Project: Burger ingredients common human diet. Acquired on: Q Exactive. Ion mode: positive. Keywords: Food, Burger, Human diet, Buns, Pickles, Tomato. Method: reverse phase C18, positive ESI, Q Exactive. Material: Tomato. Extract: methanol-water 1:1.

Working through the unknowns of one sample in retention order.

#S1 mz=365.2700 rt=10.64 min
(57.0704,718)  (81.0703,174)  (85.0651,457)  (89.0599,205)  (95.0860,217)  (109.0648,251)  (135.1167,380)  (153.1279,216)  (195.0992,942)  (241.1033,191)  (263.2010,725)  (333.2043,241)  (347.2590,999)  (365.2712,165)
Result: Ion C22H37O4+, likely [M+H]+ of C22H36O4; structure open.
Peak assignments: 365.2712: C22H37O4+ (precursor); 347.2590: C22H35O3+ (loss of H2O); 263.2010: C17H27O2+ (loss of C5H10O2); 153.1279: C10H17O+; 135.1167: C10H15+; 109.0648: C7H9O+; 95.0860: C7H11+; 85.0651: C5H9O+; 81.0703: C6H9+; 57.0704: C4H9+

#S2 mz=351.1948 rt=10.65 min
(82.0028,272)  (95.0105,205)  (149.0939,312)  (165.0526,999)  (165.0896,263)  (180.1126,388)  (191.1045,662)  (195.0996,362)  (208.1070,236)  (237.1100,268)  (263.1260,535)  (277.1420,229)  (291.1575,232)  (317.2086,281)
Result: Ion formula probably C18H32KO4+. Another ion of the same compound would help confirm this. Some main peaks are unassigned, so the spectrum may be mixed.

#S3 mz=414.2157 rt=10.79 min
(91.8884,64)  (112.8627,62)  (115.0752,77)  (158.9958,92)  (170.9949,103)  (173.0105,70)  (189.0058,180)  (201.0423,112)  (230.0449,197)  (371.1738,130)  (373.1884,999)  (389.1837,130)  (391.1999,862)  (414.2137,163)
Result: By mass alone: 115.0752 C6H11O2+. No confident formula. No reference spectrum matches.

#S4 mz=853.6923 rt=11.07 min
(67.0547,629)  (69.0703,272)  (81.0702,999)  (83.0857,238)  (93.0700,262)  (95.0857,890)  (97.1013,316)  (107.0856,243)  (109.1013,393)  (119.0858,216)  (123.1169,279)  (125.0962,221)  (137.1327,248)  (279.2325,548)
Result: By mass alone: 137.1327 C10H17+, 125.0962 C8H13O+, 123.1169 C9H15+, 119.0858 C9H11+, 109.1013 C8H13+, 107.0856 C8H11+, 97.1013 C7H13+, 95.0857 C7H11+, 93.0700 C7H9+, 83.0857 C6H11+, 81.0702 C6H9+, 69.0703 C5H9+, 67.0547 C5H7+. No confident formula. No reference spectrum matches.

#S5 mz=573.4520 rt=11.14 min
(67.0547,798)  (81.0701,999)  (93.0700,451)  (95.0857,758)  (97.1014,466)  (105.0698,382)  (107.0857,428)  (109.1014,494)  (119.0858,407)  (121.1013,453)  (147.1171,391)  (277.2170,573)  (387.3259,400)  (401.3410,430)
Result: Ion formula probably C34H62NaO5+. This spectrum alone may not be enough to confirm it.
Peak assignments: 387.3259: C26H43O2+ (loss of C8H19NaO3); 277.2170: C18H29O2+; 147.1171: C11H15+; 121.1013: C9H13+; 119.0858: C9H11+; 109.1014: C8H13+; 107.0857: C8H11+; 105.0698: C8H9+; 97.1014: C7H13+; 95.0857: C7H11+; 93.0700: C7H9+; 81.0701: C6H9+; 67.0547: C5H7+

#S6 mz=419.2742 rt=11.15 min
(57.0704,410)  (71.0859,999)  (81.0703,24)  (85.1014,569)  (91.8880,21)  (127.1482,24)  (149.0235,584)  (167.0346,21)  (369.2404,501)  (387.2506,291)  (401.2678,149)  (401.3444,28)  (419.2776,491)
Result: By mass alone: 85.1014 C6H13+, 71.0859 C5H11+, 57.0704 C4H9+. No confident formula. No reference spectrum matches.

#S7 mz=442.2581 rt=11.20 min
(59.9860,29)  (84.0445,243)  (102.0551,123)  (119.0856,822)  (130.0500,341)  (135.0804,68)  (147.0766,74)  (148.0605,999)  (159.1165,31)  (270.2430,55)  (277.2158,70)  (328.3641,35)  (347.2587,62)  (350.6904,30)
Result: By mass alone: 148.0605 C5H10NO4+, 147.0766 C5H11N2O3+, 135.0804 C9H11O+, 130.0500 C5H8NO3+, 119.0856 C9H11+, 102.0551 C4H8NO2+, 84.0445 C4H6NO+. Often a marker: 84.0445 (glutamate or glutamine fragment); isomers are possible. Ranked ion formulas (unconfirmed): C26H36NO5+ 0.39; C19H41NO8P+ 0.10. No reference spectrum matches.

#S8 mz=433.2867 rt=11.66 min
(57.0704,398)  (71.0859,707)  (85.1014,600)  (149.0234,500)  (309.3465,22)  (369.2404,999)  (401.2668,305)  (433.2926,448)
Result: By mass alone: 85.1014 C6H13+, 71.0859 C5H11+, 57.0704 C4H9+. No confident formula. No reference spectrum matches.
